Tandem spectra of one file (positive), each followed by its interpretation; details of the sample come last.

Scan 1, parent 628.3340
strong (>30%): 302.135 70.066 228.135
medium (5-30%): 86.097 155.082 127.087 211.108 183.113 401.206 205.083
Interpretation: Small ions: 155.082 C7H11N2O2+, 127.087 C6H11N2O+, 86.097 C5H12N+, 70.066 C4H8N+. No formula scored well. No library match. It comes off at 0.7 min.

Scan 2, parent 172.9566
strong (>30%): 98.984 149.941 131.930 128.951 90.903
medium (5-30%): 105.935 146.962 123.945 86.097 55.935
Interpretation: Likely inorganic or metal-containing ion. It comes off at 0.8 min.

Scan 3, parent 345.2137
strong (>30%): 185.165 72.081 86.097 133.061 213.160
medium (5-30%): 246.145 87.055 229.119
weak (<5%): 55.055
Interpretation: Likely formula C15H28N4O5 ([M+H]+, ion C15H29N4O5+). Likely class: Polypeptides. It comes off at 1.0 min.
Assigned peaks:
- 246.145: C10H20N3O4+ loss of C5H9NO
- 229.119: C10H17N2O4+
- 213.160: C11H21N2O2+
- 185.165: C10H21N2O+
- 133.061: C4H9N2O3+
- 87.055: C3H7N2O+
- 86.097: C5H12N+
- 72.081: C4H10N+
Possible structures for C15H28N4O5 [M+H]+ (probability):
- Val-Leu-Asn, CC(C)CC(NC(=O)C(N)C(C)C)C(=O)NC(CC(N)=O)C(=O)O: 21%
- Val-Ile-Asn, CCC(C)C(NC(=O)C(N)C(C)C)C(=O)NC(CC(N)=O)C(=O)O: 8%
- something else: 71%

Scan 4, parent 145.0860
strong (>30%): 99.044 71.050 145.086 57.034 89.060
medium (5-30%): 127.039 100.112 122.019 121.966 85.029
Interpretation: The ion is C7H13O3+. It comes off at 1.5 min.
Assigned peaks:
- 145.086: C7H13O3+ precursor
- 99.044: C5H7O2+ loss of C2H6O
- 89.060: C4H9O2+ loss of C3H4O
- 85.029: C4H5O2+ loss of C3H8O
- 71.050: C4H7O+ loss of C3H6O2
- 57.034: C3H5O+ loss of C4H8O2
Possible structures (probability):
- 1-butyrylglycerol, CCCC(=O)OCC(O)CO as [M+H-H2O]+: 21%
- 3-oxopropyl butanoate, CCCC(=O)OCCC=O as [M+H]+: 3%
- something else: 76%

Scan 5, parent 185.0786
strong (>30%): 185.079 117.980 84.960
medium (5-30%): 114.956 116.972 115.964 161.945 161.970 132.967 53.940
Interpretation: No formula scored well. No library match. It comes off at 1.8 min.

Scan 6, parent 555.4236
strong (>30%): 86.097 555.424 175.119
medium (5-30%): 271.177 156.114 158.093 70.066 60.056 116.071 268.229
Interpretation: Small ions: 158.093 C6H12N3O2+, 156.114 C7H14N3O+, 86.097 C5H12N+, 70.066 C4H8N+. No formula scored well. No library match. It comes off at 8.8 min.

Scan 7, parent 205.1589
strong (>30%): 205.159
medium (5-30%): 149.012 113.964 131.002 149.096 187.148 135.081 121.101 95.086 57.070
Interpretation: The ion is C14H21O+. It comes off at 9.8 min.
Assigned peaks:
- 205.159: C14H21O+ precursor
- 187.148: C14H19+ loss of H2O
- 149.096: C10H13O+ loss of C4H8
- 135.081: C9H11O+ loss of C5H10
- 121.101: C9H13+ loss of C5H8O
- 95.086: C7H11+
- 57.070: C4H9+

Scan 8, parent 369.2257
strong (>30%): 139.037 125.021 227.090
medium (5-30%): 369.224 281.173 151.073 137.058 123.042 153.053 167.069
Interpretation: Candidate ion formulas, none certain: C18H34NaO6+ 0.11. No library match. It comes off at 10.6 min.

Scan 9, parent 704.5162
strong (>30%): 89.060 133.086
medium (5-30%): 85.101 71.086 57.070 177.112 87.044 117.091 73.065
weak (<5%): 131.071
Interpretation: Tentatively CCCCCCCCCCOCCOCCOCCOCCOCCOCCOCCOCCOCCOCCOCCOCCO or a related isomer (C34H70O13, [M+NH4]+). Likely class: Organooxygen compounds. It comes off at 10.9 min.
Assigned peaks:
- 177.112: C8H17O4+
- 133.086: C6H13O3+
- 117.091: C6H13O2+
- 89.060: C4H9O2+
- 87.044: C4H7O2+
- 85.101: C6H13+
- 73.065: C4H9O+
- 71.086: C5H11+
- 57.070: C4H9+
Possible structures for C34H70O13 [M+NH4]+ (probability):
- CCCCCCCCCCOCCOCCOCCOCCOCCOCCOCCOCCOCCOCCOCCOCCO: 58%
- something else: 42%

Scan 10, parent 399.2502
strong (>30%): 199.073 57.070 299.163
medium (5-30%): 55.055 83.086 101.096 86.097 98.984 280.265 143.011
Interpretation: Small ions: 101.096 C6H13O+, 86.097 C5H12N+, 83.086 C6H11+. No formula scored well. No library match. It comes off at 11.2 min.

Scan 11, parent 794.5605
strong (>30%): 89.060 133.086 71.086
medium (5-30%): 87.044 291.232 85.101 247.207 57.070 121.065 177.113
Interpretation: Ion formula probably C39H81NNaO13+. This ion alone may not settle the call. It comes off at 11.3 min.
Assigned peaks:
- 291.232: C19H31O2+
- 247.207: C17H27O+
- 177.113: C8H17O4+
- 133.086: C6H13O3+
- 121.065: C8H9O+
- 89.060: C4H9O2+
- 87.044: C4H7O2+
- 85.101: C6H13+
- 71.086: C5H11+
- 57.070: C4H9+

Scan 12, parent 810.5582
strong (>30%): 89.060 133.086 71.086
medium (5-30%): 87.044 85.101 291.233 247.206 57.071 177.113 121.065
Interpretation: Tentatively CCCCCCCCCc1ccc(OCCOCCOCCOCCOCCOCCOCCOCCOCCOCCOCCOCCOCCO)cc1 or a related isomer (C41H76O14, [M+NH4]+). It comes off at 11.3 min.
Assigned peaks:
- 291.233: C19H31O2+
- 247.206: C17H27O+
- 177.113: C8H17O4+
- 133.086: C6H13O3+
- 121.065: C8H9O+
- 89.060: C4H9O2+
- 87.044: C4H7O2+
- 85.101: C6H13+
- 71.086: C5H11+
- 57.071: C4H9+
Possible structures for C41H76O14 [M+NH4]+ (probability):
- CCCCCCCCCc1ccc(OCCOCCOCCOCCOCCOCCOCCOCCOCCOCCOCCOCCOCCO)cc1: 23%
- CCCCCCC(C)(C)c1ccc(OCCOCCOCCOCCOCCOCCOCCOCCOCCOCCOCCOCCOCCO)cc1: 5%
- CCC(C)CCC(CC)c1ccc(OCCOCCOCCOCCOCCOCCOCCOCCOCCOCCOCCOCCOCCO)cc1: 5%
- CCCCCC(C)(CC)c1ccc(OCCOCCOCCOCCOCCOCCOCCOCCOCCOCCOCCOCCOCCO)cc1: 3%
- something else: 64%

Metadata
MS platform: Q Exactive
Method: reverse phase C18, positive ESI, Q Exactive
Material: Cheese
Extract: methanol-water 1:1
Title: Burger ingredients common human diet
Repository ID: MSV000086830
